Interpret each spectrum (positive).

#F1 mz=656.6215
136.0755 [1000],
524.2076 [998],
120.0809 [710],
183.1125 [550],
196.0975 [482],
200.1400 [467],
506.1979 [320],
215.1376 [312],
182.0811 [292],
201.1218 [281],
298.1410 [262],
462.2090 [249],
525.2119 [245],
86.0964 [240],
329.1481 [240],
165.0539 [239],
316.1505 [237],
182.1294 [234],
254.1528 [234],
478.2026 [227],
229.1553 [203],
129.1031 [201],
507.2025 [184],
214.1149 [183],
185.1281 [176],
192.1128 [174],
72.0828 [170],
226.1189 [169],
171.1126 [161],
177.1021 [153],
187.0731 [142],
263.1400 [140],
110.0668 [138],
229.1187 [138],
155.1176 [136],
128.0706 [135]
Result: Low-mass fragments fit 129.1031 C6H13N2O+, 86.0964 C5H12N+. Often a marker: 86.0964 (leucine or isoleucine immonium); isomers are possible. Elutes at 206 s.

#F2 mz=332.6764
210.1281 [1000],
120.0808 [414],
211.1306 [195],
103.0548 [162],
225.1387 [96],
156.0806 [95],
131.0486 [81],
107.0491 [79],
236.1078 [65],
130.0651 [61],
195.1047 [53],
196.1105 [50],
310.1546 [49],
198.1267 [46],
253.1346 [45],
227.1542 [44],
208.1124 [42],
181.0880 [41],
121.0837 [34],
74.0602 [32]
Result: Low-mass fragments fit 130.0651 C9H8N+, 103.0548 C8H7+. Elutes at 212 s.

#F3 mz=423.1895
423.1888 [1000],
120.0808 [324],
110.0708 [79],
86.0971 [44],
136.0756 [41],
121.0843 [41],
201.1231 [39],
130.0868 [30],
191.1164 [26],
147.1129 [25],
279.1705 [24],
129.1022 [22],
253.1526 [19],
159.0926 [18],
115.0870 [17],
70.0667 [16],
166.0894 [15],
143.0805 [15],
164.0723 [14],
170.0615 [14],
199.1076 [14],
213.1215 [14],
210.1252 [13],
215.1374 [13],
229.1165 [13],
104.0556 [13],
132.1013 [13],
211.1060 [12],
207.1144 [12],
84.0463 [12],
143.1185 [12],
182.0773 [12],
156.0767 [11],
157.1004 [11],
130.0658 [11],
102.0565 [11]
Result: Ion C22H28N2NaO5+, likely [M+Na]+ of C22H28N2O5; structure open. Another ion of the same compound would help confirm this. Elutes at 211 s.
Assigned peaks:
86.0971: C5H12N+
115.0870: C5H11N2O+
129.1022: C6H13N2O+
130.0868: C6H12NO2+
136.0756: C8H10NO+
143.0805: C6H11N2O2+
159.0926: C10H11N2+
423.1888: precursor

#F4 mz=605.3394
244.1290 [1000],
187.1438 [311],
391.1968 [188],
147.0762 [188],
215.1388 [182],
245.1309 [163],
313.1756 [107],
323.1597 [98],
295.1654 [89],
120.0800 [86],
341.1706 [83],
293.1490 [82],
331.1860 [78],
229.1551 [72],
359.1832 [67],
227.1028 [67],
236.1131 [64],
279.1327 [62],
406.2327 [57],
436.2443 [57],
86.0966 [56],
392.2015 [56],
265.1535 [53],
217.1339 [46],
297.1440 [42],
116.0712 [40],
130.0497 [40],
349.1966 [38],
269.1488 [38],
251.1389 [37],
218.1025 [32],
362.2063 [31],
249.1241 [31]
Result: Ion C27H49N4O11+, likely [M+H]+ of C27H48N4O11; structure open. A better scan would help confirm this. Elutes at 200 s.
Assigned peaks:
86.0966: C5H12N+
116.0712: C5H10NO2+
147.0762: C5H11N2O3+
187.1438: C9H19N2O2+
215.1388: C10H19N2O3+
217.1339: C13H17N2O+
227.1028: C10H15N2O4+
229.1551: C11H21N2O3+
236.1131: C9H18NO6+
244.1290: C10H18N3O4+
265.1535: C14H21N2O3+
279.1327: C14H19N2O4+
293.1490: C15H21N2O4+
297.1440: C14H21N2O5+
313.1756: C15H25N2O5+
323.1597: C16H23N2O5+
341.1706: C16H25N2O6+
359.1832: C16H27N2O7+
391.1968: C18H31O9+

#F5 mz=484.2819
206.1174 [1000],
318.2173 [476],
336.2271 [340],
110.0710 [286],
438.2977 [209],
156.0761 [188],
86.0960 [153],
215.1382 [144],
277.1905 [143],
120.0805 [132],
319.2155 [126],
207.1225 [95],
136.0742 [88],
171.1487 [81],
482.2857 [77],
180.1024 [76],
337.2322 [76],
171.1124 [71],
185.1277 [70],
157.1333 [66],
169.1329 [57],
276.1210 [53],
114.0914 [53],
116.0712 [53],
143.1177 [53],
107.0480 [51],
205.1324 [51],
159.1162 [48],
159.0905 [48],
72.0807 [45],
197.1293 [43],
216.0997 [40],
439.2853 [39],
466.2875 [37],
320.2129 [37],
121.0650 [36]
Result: [M+H]+ of C27H37N3O5; best candidate, uncertain: CC(=O)NCCCCN(CCCNC(=O)CCc1ccc(O)cc1)C(=O)CCc1ccc(O)cc1. A better scan would help confirm this. Elutes at 232 s.
Possible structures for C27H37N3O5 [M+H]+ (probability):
CC(=O)NCCCCN(CCCNC(=O)CCc1ccc(O)cc1)C(=O)CCc1ccc(O)cc1 (58%)
none of these (42%)
Assigned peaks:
72.0807: C4H10N+
86.0960: C5H12N+
107.0480: C7H7O+
110.0710: C5H8N3+
114.0914: C6H12NO+
116.0712: C5H10NO2+
136.0742: C8H10NO+
143.1177: C7H15N2O+
156.0761: C6H10N3O2+
157.1333: C8H17N2O+
159.0905: C10H11N2+
159.1162: C12H15+
169.1329: C9H17N2O+
171.1124: C8H15N2O2+
171.1487: C9H19N2O+
180.1024: C10H14NO2+
185.1277: C9H17N2O2+
197.1293: C10H17N2O2+
205.1324: C12H17N2O+
206.1174: C12H16NO2+
215.1382: C10H19N2O3+
216.0997: C13H14NO2+
276.1210: C15H18NO4+
277.1905: C16H25N2O2+
318.2173: C18H28N3O2+
319.2155: C22H27N2+
336.2271: C18H30N3O3+

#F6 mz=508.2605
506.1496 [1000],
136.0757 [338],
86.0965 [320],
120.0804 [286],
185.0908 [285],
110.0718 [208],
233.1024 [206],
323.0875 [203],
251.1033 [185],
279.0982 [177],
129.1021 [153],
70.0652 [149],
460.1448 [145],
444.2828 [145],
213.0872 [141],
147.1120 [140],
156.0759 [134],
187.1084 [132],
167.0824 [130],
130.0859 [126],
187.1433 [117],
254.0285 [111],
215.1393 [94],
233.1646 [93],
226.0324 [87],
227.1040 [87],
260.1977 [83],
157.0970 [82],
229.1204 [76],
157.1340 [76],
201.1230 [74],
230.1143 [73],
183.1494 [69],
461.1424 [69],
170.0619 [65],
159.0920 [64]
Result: Low-mass fragments fit 157.1340 C8H17N2O+, 86.0965 C5H12N+, 70.0652 C4H8N+. Often a marker: 86.0965 (leucine or isoleucine immonium); isomers are possible. Elutes at 203 s.

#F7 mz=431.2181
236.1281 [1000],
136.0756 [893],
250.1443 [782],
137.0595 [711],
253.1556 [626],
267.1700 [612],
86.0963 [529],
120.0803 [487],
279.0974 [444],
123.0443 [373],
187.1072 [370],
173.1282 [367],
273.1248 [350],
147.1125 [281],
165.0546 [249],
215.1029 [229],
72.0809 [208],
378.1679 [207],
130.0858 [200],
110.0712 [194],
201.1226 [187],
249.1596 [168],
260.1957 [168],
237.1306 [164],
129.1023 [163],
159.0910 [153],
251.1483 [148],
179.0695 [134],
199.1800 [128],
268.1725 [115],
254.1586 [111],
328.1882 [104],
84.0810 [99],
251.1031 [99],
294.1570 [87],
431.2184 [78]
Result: Ion C23H31N2O6+, likely [M+H]+ of C23H30N2O6; structure open. A better scan would help confirm this. Elutes at 215 s.
Possible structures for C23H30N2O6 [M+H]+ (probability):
COc1cc(CCC(=O)NCCCCNC(=O)CCc2ccc(O)c(O)c2)ccc1O (in silico) (16%)
none of these (84%)
Assigned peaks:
72.0809: C4H10N+
84.0810: C5H10N+
86.0963: C5H12N+
123.0443: C7H7O2+
129.1023: C6H13N2O+
130.0858: C6H12NO2+
136.0756: C8H10NO+
137.0595: C8H9O2+
147.1125: C6H15N2O2+
159.0910: C10H11N2+
165.0546: C9H9O3+
173.1282: C8H17N2O2+
179.0695: C10H11O3+
187.1072: C8H15N2O3+
199.1800: C11H23N2O+
201.1226: C9H17N2O3+
215.1029: C9H15N2O4+
236.1281: C13H18NO3+
249.1596: C14H21N2O2+
250.1443: C14H20NO3+
251.1031: C12H15N2O4+
267.1700: C14H23N2O3+
279.0974: C13H15N2O5+
328.1882: C20H26NO3+
378.1679: C23H24NO4+ loss of 2 H2O + NH3
431.2184: precursor

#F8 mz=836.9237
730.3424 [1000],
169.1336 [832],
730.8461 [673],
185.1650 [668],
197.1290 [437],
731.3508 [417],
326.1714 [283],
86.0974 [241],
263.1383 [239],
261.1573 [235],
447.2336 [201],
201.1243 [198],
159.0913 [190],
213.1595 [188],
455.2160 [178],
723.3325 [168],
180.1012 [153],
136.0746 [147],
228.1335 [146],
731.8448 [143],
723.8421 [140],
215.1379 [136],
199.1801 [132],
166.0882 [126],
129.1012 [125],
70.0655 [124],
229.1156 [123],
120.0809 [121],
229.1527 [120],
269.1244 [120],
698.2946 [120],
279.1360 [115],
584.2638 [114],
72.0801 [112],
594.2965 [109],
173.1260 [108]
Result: Low-mass fragments fit 86.0974 C5H12N+, 72.0801 C4H10N+, 70.0655 C4H8N+. Often a marker: 86.0974 (leucine or isoleucine immonium); isomers are possible. Elutes at 226 s.

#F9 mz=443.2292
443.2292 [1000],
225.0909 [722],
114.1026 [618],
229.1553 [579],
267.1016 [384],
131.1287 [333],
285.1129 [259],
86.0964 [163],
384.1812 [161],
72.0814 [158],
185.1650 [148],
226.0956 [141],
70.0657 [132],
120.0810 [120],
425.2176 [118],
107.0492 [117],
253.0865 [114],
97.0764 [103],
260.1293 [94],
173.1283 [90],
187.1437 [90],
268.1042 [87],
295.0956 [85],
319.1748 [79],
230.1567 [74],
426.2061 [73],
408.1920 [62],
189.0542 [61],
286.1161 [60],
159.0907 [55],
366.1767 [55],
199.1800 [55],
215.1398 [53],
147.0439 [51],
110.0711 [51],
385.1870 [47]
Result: Ion C23H31N4O5+, likely [M+H]+ of C23H30N4O5; structure open. Elutes at 213 s.
Assigned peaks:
70.0657: C4H8N+
72.0814: C4H10N+
86.0964: C5H12N+
97.0764: C5H9N2+
107.0492: C7H7O+
110.0711: C5H8N3+
114.1026: C5H12N3+
131.1287: C5H15N4+
147.0439: C9H7O2+
159.0907: C10H11N2+
173.1283: C8H17N2O2+
185.1650: C10H21N2O+
187.1437: C9H19N2O2+
189.0542: C11H9O3+
199.1800: C11H23N2O+
215.1398: C10H19N2O3+
225.0909: C15H13O2+
229.1553: C11H21N2O3+
253.0865: C16H13O3+
267.1016: C17H15O3+
285.1129: C17H17O4+
295.0956: C18H15O4+
319.1748: C16H23N4O3+
366.1767: C21H24N3O3+ loss of C2H7NO2
384.1812: C22H26NO5+ loss of CH5N3
408.1920: C23H26N3O4+ loss of H2O + NH3
425.2176: C23H29N4O4+ loss of H2O
443.2292: precursor

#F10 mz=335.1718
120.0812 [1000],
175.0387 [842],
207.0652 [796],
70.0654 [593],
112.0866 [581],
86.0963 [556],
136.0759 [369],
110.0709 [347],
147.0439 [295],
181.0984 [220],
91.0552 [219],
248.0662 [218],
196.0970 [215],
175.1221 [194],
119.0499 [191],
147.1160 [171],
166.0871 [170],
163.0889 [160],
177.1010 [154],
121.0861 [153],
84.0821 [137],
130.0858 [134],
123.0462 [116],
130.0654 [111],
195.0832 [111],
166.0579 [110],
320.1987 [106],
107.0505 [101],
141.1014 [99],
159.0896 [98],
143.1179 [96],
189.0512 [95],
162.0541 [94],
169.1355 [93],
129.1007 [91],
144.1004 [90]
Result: Ion C16H23N4O4+, likely [M+H]+ of C16H22N4O4; structure open. A better scan would help confirm this. Elutes at 199 s.
Possible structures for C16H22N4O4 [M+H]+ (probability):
COc1cc(C=CC(=O)NC2CCCN2C(=N)N)cc(OC)c1O (in silico) (11%)
none of these (89%)
Assigned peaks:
70.0654: C4H8N+
86.0963: C5H12N+
91.0552: C7H7+
110.0709: C5H8N3+
112.0866: C5H10N3+
119.0499: C8H7O+
129.1007: C6H13N2O+
130.0654: C9H8N+
130.0858: C6H12NO2+
136.0759: C8H10NO+
141.1014: C7H13N2O+
143.1179: C7H15N2O+
144.1004: C7H14NO2+
147.0439: C9H7O2+
147.1160: C11H15+
159.0896: C10H11N2+
162.0541: C9H8NO2+
166.0871: C9H12NO2+
175.0387: C10H7O3+
175.1221: C11H15N2+
177.1010: C10H13N2O+
196.0970: C10H14NO3+
207.0652: C11H11O4+
248.0662: C11H10N3O4+ loss of C5H13N

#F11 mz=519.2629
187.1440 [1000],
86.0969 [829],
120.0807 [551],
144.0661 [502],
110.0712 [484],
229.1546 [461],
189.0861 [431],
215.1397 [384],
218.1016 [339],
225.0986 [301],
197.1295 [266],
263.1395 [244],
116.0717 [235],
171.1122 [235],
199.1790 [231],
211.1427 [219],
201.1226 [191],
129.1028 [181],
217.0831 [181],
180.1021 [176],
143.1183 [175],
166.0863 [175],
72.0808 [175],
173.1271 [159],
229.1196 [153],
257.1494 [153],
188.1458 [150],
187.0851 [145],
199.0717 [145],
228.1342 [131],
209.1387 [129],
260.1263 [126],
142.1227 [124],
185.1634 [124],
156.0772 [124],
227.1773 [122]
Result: Low-mass fragments fit 129.1028 C6H13N2O+, 116.0717 C5H10NO2+, 86.0969 C5H12N+, 72.0808 C4H10N+. Often a marker: 86.0969 (leucine or isoleucine immonium); isomers are possible. Elutes at 225 s.

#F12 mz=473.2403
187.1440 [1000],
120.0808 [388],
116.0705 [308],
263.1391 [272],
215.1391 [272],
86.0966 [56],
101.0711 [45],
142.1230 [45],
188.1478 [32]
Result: Best ion formula, uncertain: C22H34N4NaO6+. Another ion of the same compound would help confirm this. Elutes at 214 s.
Assigned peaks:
86.0966: C5H12N+
101.0711: C4H9N2O+
116.0705: C5H10NO2+
142.1230: C8H16NO+

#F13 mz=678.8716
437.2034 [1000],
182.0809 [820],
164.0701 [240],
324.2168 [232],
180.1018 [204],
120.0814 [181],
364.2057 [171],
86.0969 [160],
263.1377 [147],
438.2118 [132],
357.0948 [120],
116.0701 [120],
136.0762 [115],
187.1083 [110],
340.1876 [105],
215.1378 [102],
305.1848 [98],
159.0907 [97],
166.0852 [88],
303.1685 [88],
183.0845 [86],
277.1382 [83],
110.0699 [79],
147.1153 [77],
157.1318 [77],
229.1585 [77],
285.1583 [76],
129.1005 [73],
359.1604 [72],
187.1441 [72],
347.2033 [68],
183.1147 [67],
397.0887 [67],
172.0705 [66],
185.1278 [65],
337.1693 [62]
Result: Low-mass fragments fit 116.0701 C5H10NO2+, 86.0969 C5H12N+. Often a marker: 86.0969 (leucine or isoleucine immonium); isomers are possible. Elutes at 228 s.

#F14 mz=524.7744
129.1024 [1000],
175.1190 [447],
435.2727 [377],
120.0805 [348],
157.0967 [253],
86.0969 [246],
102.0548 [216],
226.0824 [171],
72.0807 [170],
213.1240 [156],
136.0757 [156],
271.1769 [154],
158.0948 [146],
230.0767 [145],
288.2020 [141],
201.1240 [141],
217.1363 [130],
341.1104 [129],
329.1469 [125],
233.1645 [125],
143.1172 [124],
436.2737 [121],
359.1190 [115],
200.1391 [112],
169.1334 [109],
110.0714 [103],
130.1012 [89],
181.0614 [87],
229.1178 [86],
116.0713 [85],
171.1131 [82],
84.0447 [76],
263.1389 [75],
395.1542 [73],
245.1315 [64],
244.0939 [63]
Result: Low-mass fragments fit 116.0713 C5H10NO2+, 102.0548 C4H8NO2+, 86.0969 C5H12N+, 84.0447 C4H6NO+, 72.0807 C4H10N+. Often a marker: 86.0969 (leucine or isoleucine immonium); isomers are possible. Elutes at 204 s.

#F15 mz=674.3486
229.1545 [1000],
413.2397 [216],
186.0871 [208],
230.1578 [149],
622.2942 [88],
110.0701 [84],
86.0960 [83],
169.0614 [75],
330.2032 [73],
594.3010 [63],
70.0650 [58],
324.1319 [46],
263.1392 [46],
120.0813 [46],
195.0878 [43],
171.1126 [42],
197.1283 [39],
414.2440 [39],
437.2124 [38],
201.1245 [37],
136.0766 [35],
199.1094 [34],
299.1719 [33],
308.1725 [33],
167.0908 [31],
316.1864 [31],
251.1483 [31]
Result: Low-mass fragments fit 86.0960 C5H12N+, 70.0650 C4H8N+. Elutes at 212 s.

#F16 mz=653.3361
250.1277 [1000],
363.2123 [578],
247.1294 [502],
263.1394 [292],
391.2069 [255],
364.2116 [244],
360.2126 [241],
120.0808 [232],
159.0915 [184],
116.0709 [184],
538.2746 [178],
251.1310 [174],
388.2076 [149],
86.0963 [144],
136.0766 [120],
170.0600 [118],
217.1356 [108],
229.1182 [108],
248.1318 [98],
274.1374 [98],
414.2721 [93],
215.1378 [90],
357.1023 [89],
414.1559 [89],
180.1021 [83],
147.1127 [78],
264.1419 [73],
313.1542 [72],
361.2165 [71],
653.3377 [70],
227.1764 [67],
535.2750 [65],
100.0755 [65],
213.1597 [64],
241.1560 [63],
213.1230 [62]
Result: Low-mass fragments fit 116.0709 C5H10NO2+, 86.0963 C5H12N+. Elutes at 227 s.

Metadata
Organism or sample type: Mus musculus
Instrument: maXis
Preparation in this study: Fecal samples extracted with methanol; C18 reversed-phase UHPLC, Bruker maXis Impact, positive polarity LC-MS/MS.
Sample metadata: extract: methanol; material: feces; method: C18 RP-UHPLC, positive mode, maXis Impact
Dataset: SEED Mouse Fecal
